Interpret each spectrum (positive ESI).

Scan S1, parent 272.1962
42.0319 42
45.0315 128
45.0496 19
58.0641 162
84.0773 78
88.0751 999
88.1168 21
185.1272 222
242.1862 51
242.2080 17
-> Ranked ion formulas (unconfirmed): C13H26N3O3+, score 0.71. The first would be C13H25N3O3 as [M+H]+. If C13H26N3O3+: fragment formulas: 242.1862 C12H24N3O2+, 185.1272 C9H17N2O2+, 88.0751 C4H10NO+, 58.0641 C3H8N+. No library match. RT 1046 s.

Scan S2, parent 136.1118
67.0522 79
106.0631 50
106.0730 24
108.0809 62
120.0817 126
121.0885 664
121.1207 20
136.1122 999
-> The ion is C9H14N+. A better scan would help confirm this. Estimated probability 0.98. RT 1054 s.
Peak formulas, by exact mass: 136.1122: C9H14N+ (precursor); 121.0885: C8H11N+•; 108.0809: C7H10N+

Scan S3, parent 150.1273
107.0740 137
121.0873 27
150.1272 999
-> The ion is C10H16N+. A better scan would help confirm this. RT 1040 s.

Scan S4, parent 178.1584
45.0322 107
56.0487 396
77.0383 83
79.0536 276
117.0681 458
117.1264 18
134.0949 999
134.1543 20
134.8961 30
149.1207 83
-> Best ion formula, uncertain: C12H20N+. Much of the strong signal is not assigned to this ion. RT 1046 s.

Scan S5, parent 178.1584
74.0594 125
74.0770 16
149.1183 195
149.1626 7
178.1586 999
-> Best ion formula, uncertain: C12H20N+. A better scan would help confirm this. RT 1034 s.

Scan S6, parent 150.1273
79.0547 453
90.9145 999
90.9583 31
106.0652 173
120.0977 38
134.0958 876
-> The ion is C10H16N+. Estimated probability 0.94. RT 1040 s.
Peak formulas, by exact mass: 134.0958: C9H12N+; 106.0652: C7H8N+; 79.0547: C6H7+

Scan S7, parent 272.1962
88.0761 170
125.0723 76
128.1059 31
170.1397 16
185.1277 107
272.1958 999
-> C13H26N3O3+; most likely C13H25N3O3 as [M+H]+. No structure assigned. A better scan would help confirm this. Estimated probability 0.72. RT 1021 s.
Peak formulas, by exact mass: 272.1958: C13H26N3O3+ (precursor); 185.1277: C9H17N2O2+; 128.1059: C7H14NO+; 88.0761: C4H10NO+

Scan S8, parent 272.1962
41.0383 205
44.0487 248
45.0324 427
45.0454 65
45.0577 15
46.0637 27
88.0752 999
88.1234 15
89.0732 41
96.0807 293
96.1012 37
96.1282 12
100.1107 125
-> Ranked ion formulas (unconfirmed): C13H26N3O3+, score 0.75. The first would be C13H25N3O3 as [M+H]+. If C13H26N3O3+: fragment formulas: 96.0807 C6H10N+, 88.0752 C4H10NO+, 44.0487 C2H6N+, 41.0383 C3H5+. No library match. RT 1051 s.

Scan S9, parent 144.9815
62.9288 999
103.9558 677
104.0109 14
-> Best ion formula, uncertain: C2H7ClO3P+. Much of the strong signal is not assigned to this ion. RT 1045 s.

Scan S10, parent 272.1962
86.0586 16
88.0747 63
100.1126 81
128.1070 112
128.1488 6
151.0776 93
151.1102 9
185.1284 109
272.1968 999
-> C13H26N3O3+; most likely C13H25N3O3 as [M+H]+. No structure assigned. A better scan would help confirm this. Estimated probability 0.73. RT 1025 s.
Peak formulas, by exact mass: 272.1968: C13H26N3O3+ (precursor); 185.1284: C9H17N2O2+; 128.1070: C7H14NO+; 100.1126: C6H14N+; 88.0747: C4H10NO+

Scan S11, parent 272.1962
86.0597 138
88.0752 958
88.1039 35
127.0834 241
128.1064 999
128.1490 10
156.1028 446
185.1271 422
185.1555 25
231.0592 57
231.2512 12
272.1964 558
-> Fragments with one fitting formula: 88.0752 C4H10NO+, 86.0597 C4H8NO+. Formula: undetermined. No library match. RT 1050 s.

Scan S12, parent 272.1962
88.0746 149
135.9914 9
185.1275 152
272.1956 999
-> C13H26N3O3+; most likely C13H25N3O3 as [M+H]+. No structure assigned. A better scan would help confirm this. Estimated probability 0.73. RT 1032 s.
Peak formulas, by exact mass: 272.1956: C13H26N3O3+ (precursor); 185.1275: C9H17N2O2+; 88.0746: C4H10NO+

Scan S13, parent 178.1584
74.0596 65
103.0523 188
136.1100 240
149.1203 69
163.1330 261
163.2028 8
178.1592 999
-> Best ion formula, uncertain: C12H20N+. RT 1035 s.

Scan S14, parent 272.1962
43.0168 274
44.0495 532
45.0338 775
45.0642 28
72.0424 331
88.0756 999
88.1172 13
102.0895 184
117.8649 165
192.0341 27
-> C13H26N3O3+; most likely C13H25N3O3 as [M+H]+. No structure assigned. A better scan would help confirm this. Estimated probability 0.73. RT 1032 s.
Peak formulas, by exact mass: 88.0756: C4H10NO+; 45.0338: C2H5O+; 44.0495: C2H6N+

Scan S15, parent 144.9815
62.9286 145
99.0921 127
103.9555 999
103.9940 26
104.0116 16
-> Best ion formula, uncertain: C2H7ClO3P+. Much of the strong signal is not assigned to this ion. RT 1038 s.

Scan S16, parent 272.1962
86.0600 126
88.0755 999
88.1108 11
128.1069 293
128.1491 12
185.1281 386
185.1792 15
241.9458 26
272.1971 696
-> C13H26N3O3+; most likely C13H25N3O3 as [M+H]+. No structure assigned. A better scan would help confirm this. Estimated probability 0.73. RT 1032 s.
Peak formulas, by exact mass: 272.1971: C13H26N3O3+ (precursor); 185.1281: C9H17N2O2+; 128.1069: C7H14NO+; 88.0755: C4H10NO+; 86.0600: C4H8NO+

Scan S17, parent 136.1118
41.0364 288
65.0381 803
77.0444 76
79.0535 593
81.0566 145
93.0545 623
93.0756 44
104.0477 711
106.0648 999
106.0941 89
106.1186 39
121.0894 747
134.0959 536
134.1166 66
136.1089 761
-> Fragments with one fitting formula: 134.0959 C9H12N+, 106.0648 C7H8N+, 79.0535 C6H7+, 65.0381 C5H5+. Formula: undetermined. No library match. RT 1024 s.

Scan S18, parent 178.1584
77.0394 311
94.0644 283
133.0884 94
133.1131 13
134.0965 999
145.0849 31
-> C12H20N+; most likely C12H19N as [M+H]+. No structure assigned. Estimated probability 0.88. RT 1040 s.
Peak formulas, by exact mass: 134.0965: C9H12N+; 94.0644: C6H8N+

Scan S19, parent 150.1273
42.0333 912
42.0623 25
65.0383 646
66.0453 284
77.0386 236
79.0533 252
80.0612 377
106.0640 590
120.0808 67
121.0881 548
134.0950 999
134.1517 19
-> The ion is C10H16N+. Estimated probability 0.99. RT 1052 s.
Peak formulas, by exact mass: 121.0881: C8H11N+•; 120.0808: C8H10N+; 106.0640: C7H8N+; 79.0533: C6H7+; 77.0386: C6H5+; 65.0383: C5H5+; 42.0333: C2H4N+

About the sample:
Source: Aspergillus section Flavi
MS platform: Agilent Quadrupole Time-of-Flight LC/MS
Preparation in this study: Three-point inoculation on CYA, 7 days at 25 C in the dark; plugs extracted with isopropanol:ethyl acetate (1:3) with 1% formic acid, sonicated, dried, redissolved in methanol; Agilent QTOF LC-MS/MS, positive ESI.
Material: agar culture plugs
Extract: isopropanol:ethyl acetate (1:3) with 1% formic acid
Medium: Czapek yeast agar (CYA)
Time: 7 days
Study: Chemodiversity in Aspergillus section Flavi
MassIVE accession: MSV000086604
